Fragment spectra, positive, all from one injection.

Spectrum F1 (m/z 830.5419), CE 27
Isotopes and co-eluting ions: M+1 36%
{Peak: 227.199 / 100 C14H27O2+ | Peak: 89.059 / 6 C4H9O2+ | Peak: 133.085 / 5 C6H13O3+ | Peak: 155.069 / 3 | Peak: 87.044 / 3 | Peak: 99.044 / 2 | Peak: 184.072 / 2}
Result: Best ion formula, uncertain: C40H80NO16+. It comes off at 139 s.

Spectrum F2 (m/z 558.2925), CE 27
{Peak: 162.955 / 100 C2H5KO4P+ | Peak: 499.218 / 93 C23H41KO7P+ | Peak: 86.096 / 37 C5H12N+ | Peak: 558.292 / 29 C26H50KNO7P+ precursor | Peak: 337.271 / 15 C21H37O3+ | Peak: 499.176 / 4 | Peak: 104.106 / 2 | Peak: 554.704 / 2 | Peak: 386.945 / 2}
Result: Ion C26H50KNO7P+, likely [M+K]+ of C26H50NO7P; structure open. It comes off at 140 s.

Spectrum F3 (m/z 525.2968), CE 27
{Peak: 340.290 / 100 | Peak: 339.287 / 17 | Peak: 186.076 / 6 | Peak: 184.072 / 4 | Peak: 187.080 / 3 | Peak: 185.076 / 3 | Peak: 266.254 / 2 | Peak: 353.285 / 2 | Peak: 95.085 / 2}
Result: Best ion formula, uncertain: C26H47NaO7P+. This ion alone may not settle the call. It comes off at 140 s.

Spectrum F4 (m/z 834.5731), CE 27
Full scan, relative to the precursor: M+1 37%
{Peak: 227.199 / 100 C14H27O2+ | Peak: 89.059 / 12 C4H9O2+ | Peak: 133.085 / 11 C6H13O3+ | Peak: 337.272 / 3 | Peak: 177.111 / 2 | Peak: 87.043 / 2}
Result: [M+NH4]+ of C40H80O16; probably CCCCCCCCCCCC(=O)OCCOCCOCCOCCOCCOCCOCCOCCOCCOCCOCCOCCOCCOCCO or a near isomer. Class: Fatty Acyls. It comes off at 141 s.
Structure candidates for C40H80O16 [M+NH4]+, most likely first: CCCCCCCCCCCC(=O)OCCOCCOCCOCCOCCOCCOCCOCCOCCOCCOCCOCCOCCOCCO, p=74%; something else, p=26%

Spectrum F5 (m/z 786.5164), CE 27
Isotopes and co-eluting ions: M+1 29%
{Peak: 227.199 / 100 C14H27O2+ | Peak: 89.059 / 5 C4H9O2+ | Peak: 133.085 / 5 C6H13O3+ | Peak: 99.043 / 2 | Peak: 155.069 / 2 | Peak: 87.044 / 2}
Result: Ion C38H76NO15+, likely [M+NH4]+ of C38H72O15; structure open. It comes off at 141 s.

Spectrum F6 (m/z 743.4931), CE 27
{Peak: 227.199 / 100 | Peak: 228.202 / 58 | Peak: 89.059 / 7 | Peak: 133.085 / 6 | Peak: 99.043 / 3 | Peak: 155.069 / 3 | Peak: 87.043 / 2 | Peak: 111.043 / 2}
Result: Ion C36H72NO14+, likely [M+NH4]+ of C36H68O14; structure open. What was isolated is the M+1 isotope of that ion. It comes off at 141 s.

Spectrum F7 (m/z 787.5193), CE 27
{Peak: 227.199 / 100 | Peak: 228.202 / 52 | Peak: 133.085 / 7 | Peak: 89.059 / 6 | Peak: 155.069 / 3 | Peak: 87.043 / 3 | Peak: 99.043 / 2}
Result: Ion C38H76NO15+, likely [M+NH4]+ of C38H72O15; structure open. What was isolated is the M+1 isotope of that ion. It comes off at 141 s.

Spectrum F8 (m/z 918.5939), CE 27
{Peak: 227.199 / 100 C14H27O2+ | Peak: 89.059 / 8 C4H9O2+ | Peak: 133.085 / 8 C6H13O3+ | Peak: 87.043 / 3 | Peak: 177.111 / 2 | Peak: 574.439 / 2 | Peak: 437.085 / 2 | Peak: 223.776 / 2 | Peak: 155.069 / 2}
Result: Best ion formula, uncertain: C44H88NO18+. It comes off at 141 s.

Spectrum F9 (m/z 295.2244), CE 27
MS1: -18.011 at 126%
{Peak: 151.111 / 100 C10H15O+ | Peak: 93.069 / 82 C7H9+ | Peak: 179.142 / 73 C12H19O+ | Peak: 277.214 / 69 C18H29O2+ | Peak: 107.085 / 65 C8H11+ | Peak: 81.069 / 48 C6H9+ | Peak: 135.116 / 48 C10H15+ | Peak: 133.100 / 42 C10H13+ | Peak: 121.100 / 41 C9H13+ | Peak: 95.085 / 38 C7H11+}
Result: Ion C18H31O3+, likely [M+H]+ of C18H30O3; structure open. Class: Fatty Acyls. It comes off at 141 s.

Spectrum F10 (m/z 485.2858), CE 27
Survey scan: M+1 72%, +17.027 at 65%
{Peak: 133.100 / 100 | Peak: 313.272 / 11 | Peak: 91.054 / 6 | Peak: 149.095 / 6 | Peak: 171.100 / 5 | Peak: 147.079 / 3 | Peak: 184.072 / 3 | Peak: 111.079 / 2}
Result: Small ions: 133.100 C10H13+, 91.054 C7H7+. It comes off at 142 s.

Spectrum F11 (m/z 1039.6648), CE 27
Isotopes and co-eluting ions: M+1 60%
{Peak: 184.072 / 100 C5H15NO4P+ | Peak: 520.337 / 16 | Peak: 502.326 / 4 | Peak: 86.096 / 2}
Result: Best ion formula, uncertain: C52H101N2O14P2+. Class: Glycerophospholipids. It comes off at 142 s.

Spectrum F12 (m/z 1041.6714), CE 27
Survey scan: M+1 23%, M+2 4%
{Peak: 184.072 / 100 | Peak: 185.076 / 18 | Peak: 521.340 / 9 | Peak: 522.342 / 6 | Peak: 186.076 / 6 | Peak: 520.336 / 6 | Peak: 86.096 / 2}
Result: Best ion formula, uncertain: C52H101N2O14P2+. What was isolated is the M+2 isotope of that ion. It comes off at 143 s.

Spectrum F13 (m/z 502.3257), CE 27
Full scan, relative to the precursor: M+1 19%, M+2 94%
{Peak: 502.326 / 100 C26H49NO6P+ precursor | Peak: 86.096 / 16 C5H12N+ | Peak: 443.252 / 16 C23H40O6P+ | Peak: 133.100 / 14 C10H13+ | Peak: 163.014 / 6 C5H8O4P+ | Peak: 149.095 / 4 C10H13O+ | Peak: 459.236 / 3 | Peak: 124.999 / 3 C2H6O4P+ | Peak: 171.100 / 3 C9H15O3+ | Peak: 339.278 / 3}
Result: Tentatively the lipid LPC 18:2 (C26H50NO7P, [M+H-H2O]+). It comes off at 143 s.

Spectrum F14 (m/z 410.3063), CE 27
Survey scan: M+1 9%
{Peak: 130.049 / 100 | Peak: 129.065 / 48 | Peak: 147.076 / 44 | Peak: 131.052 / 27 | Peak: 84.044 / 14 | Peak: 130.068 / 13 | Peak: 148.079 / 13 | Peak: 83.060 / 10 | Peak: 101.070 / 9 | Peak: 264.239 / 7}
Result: Small ions: 147.076 C5H11N2O3+, 130.049 C5H8NO3+, 129.065 C5H9N2O2+, 101.070 C4H9N2O+, 84.044 C4H6NO+, 83.060 C4H7N2+. It comes off at 143 s.

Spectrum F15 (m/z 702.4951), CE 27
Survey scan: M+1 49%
{Peak: 227.199 / 100 C14H27O2+ | Peak: 89.059 / 10 C4H9O2+ | Peak: 133.085 / 10 C6H13O3+ | Peak: 177.111 / 3}
Result: [M+NH4]+ of C34H68O13; probably CCCCCCCCCCCC(=O)OCCOCCOCCOCCOCCOCCOCCOCCOCCOCCOCCO or a near isomer. Class: Fatty Acyls. It comes off at 144 s.
Structure candidates for C34H68O13 [M+NH4]+, most likely first: CCCCCCCCCCCC(=O)OCCOCCOCCOCCOCCOCCOCCOCCOCCOCCOCCO, p=75%; something else, p=25%

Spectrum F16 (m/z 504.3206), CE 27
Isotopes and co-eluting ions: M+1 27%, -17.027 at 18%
{Peak: 375.169 / 100 C21H28O4P+ | Peak: 431.232 / 58 C25H36O4P+ | Peak: 487.294 / 19 C29H44O4P+ | Peak: 319.107 / 7 C17H20O4P+}
Result: Ion C29H47NO4P+, likely [M+NH4]+ of C29H43O4P; structure open. It comes off at 144 s.
Structure candidates for C29H43O4P [M+NH4]+, most likely first: CC(C)(C)c1cc2c(c(C(C)(C)C)c1)OP(=O)(O)Oc1c(cc(C(C)(C)C)cc1C(C)(C)C)C2, p=56%; something else, p=44%

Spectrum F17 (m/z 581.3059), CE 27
{Peak: 339.287 / 100 C21H39O3+ | Peak: 155.009 / 79 C3H8O5P+ | Peak: 265.251 / 22 C18H33O+ | Peak: 247.240 / 9 C18H31+ | Peak: 98.984 / 8 H4O4P+ | Peak: 317.061 / 7 C9H18O10P+ | Peak: 109.101 / 7 C8H13+ | Peak: 135.116 / 7 C10H15+ | Peak: 95.085 / 6 C7H11+ | Peak: 121.100 / 6 C9H13+}
Result: Tentatively the lipid LPI 18:1 (C27H51O12P, [M+H-H2O]+). It comes off at 145 s.

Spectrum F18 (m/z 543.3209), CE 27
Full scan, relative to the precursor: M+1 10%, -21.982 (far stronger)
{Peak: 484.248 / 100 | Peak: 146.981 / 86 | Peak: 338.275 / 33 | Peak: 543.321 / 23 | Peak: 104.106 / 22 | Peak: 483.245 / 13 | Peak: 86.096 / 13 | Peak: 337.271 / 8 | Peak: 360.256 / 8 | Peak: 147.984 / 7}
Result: Small ions: 104.106 C5H14NO+, 86.096 C5H12N+. It comes off at 146 s.

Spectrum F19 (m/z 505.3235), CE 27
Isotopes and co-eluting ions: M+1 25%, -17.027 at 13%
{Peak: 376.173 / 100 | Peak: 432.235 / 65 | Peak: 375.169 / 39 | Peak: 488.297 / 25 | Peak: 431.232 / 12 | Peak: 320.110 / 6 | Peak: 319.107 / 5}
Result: Best ion formula, uncertain: C29H47NO4P+. What was isolated is the M+1 isotope of that ion. It comes off at 146 s.

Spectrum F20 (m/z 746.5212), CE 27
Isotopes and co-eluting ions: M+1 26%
{Peak: 227.199 / 100 C14H27O2+ | Peak: 89.059 / 13 C4H9O2+ | Peak: 133.085 / 12 C6H13O3+ | Peak: 177.111 / 3}
Result: [M+NH4]+ of C36H72O14; probably CCCCCCCCCCCC(=O)OCCOCCOCCOCCOCCOCCOCCOCCOCCOCCOCCOCCO or a near isomer. Class: Fatty Acyls. It comes off at 146 s.
Structure candidates for C36H72O14 [M+NH4]+, most likely first: CCCCCCCCCCCC(=O)OCCOCCOCCOCCOCCOCCOCCOCCOCCOCCOCCOCCO, p=70%; something else, p=30%

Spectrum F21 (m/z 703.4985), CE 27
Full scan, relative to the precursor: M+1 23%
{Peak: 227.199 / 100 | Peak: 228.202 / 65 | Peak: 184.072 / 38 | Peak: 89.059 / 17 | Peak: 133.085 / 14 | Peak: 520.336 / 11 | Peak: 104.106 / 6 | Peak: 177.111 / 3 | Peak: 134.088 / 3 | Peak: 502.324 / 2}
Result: Small ions: 104.106 C5H14NO+, 89.059 C4H9O2+. It comes off at 147 s.

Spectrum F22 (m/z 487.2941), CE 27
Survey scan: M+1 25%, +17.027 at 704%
{Peak: 375.169 / 100 C21H28O4P+ | Peak: 319.107 / 26 C17H20O4P+ | Peak: 431.232 / 11 C25H36O4P+ | Peak: 263.045 / 4}
Result: [M+H]+ of C29H43O4P; best candidate, uncertain: CC(C)(C)c1cc2c(c(C(C)(C)C)c1)OP(=O)(O)Oc1c(cc(C(C)(C)C)cc1C(C)(C)C)C2. Class: Organic phosphoric acids and derivatives. It comes off at 147 s.
Structure candidates for C29H43O4P [M+H]+, most likely first: CC(C)(C)c1cc2c(c(C(C)(C)C)c1)OP(=O)(O)Oc1c(cc(C(C)(C)C)cc1C(C)(C)C)C2, p=54%; CC(C)(C)c1ccc2c(C(C)(C)C)c1Cc1c(C(C)(C)C)ccc(c1C(C)(C)C)OP(=O)(O)O2, p=4%; COP1(=O)Oc2c(cc(C(C)(C)C)cc2C(C)(C)C)-c2cc(C(C)(C)C)cc(C(C)(C)C)c2O1, p=4%; CC(C)(C)c1cc2c(c(C(C)(C)C)c1)Cc1c(cc(C(C)(C)C)cc1C(C)(C)C)OP(=O)(O)O2, p=4%; something else, p=34%

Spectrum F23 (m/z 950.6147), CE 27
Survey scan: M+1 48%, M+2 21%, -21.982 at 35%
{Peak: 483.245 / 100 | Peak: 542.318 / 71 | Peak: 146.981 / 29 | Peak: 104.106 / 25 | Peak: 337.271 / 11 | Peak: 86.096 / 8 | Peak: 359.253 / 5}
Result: Small ions: 104.106 C5H14NO+, 86.096 C5H12N+. It comes off at 147 s.

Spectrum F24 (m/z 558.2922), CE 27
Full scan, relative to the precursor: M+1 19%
{Peak: 104.106 / 100 C5H14NO+ | Peak: 499.219 / 78 C23H41KO7P+ | Peak: 162.955 / 59 C2H5KO4P+ | Peak: 86.096 / 30 C5H12N+ | Peak: 558.291 / 23 C26H50KNO7P+ precursor | Peak: 337.271 / 7 C21H37O3+}
Result: Likely the lipid LPC 18:2 (C26H50NO7P, [M+K]+). It comes off at 148 s.

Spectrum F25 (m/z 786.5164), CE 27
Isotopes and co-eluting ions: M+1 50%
{Peak: 227.199 / 100 C14H27O2+ | Peak: 89.059 / 5 C4H9O2+ | Peak: 133.085 / 4 | Peak: 155.069 / 3 | Peak: 87.043 / 3 | Peak: 111.043 / 2 | Peak: 99.043 / 2}
Result: Ion C38H76NO15+, likely [M+NH4]+ of C38H72O15; structure open. It comes off at 148 s.

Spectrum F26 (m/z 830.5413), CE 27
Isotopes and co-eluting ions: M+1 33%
{Peak: 227.199 / 100 C14H27O2+ | Peak: 184.072 / 8 | Peak: 133.085 / 6 C6H13O3+ | Peak: 89.059 / 6 C4H9O2+ | Peak: 87.043 / 3 | Peak: 99.043 / 2 | Peak: 155.069 / 2}
Result: Best ion formula, uncertain: C40H80NO16+. It comes off at 148 s.

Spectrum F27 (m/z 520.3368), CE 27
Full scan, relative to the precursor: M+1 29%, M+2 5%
{Peak: 184.072 / 100 C5H15NO4P+ | Peak: 104.106 / 18 C5H14NO+ | Peak: 520.336 / 6 C26H51NO7P+ precursor | Peak: 502.326 / 5 C26H49NO6P+ | Peak: 86.096 / 2}
Result: Ion C26H51NO7P+, likely [M+H]+ of C26H50NO7P; structure open. Class: Glycerophospholipids. It comes off at 149 s.

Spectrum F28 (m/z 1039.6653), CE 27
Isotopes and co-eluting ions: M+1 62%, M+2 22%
{Peak: 184.072 / 100 C5H15NO4P+ | Peak: 520.337 / 41 | Peak: 104.106 / 18 C5H14NO+ | Peak: 502.326 / 9 | Peak: 86.096 / 2}
Result: Best ion formula, uncertain: C52H101N2O14P2+. Class: Glycerophospholipids. It comes off at 149 s.

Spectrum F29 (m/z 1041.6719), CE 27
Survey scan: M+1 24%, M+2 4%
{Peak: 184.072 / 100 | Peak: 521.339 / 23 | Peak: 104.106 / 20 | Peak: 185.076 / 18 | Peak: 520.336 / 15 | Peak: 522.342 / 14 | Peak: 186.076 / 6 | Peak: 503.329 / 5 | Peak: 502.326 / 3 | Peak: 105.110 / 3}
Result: Best ion formula, uncertain: C52H101N2O14P2+. What was isolated is the M+2 isotope of that ion. It comes off at 150 s.

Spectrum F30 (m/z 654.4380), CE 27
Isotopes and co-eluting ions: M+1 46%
{Peak: 227.199 / 100 C14H27O2+ | Peak: 133.085 / 3 | Peak: 89.059 / 2 | Peak: 111.043 / 2}
Result: Ion C32H64NO12+, likely [M+NH4]+ of C32H60O12; structure open. A better scan would help confirm this. It comes off at 150 s.
Structure candidates for C32H60O12 [M+NH4]+, most likely first: CCCCCCCCCCCC(=O)OCCOCCOCCOCCOCCOCCOCCOC(=O)CCCCC(=O)O, p=8%; CCCCCCCCCCCC(=O)OCCOCCOCCOCCOCCOCCOCCOC1COC2C(O)COC12 (in silico), p=3%; something else, p=89%

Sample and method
Sample origin: Helicoverpa armigera
MS platform: Thermo Fusion Tribrid Orbitrap
Method: positive mode
Medium: artificial diet
Material: whole larvae
Time: late response (48 h)
Treatment: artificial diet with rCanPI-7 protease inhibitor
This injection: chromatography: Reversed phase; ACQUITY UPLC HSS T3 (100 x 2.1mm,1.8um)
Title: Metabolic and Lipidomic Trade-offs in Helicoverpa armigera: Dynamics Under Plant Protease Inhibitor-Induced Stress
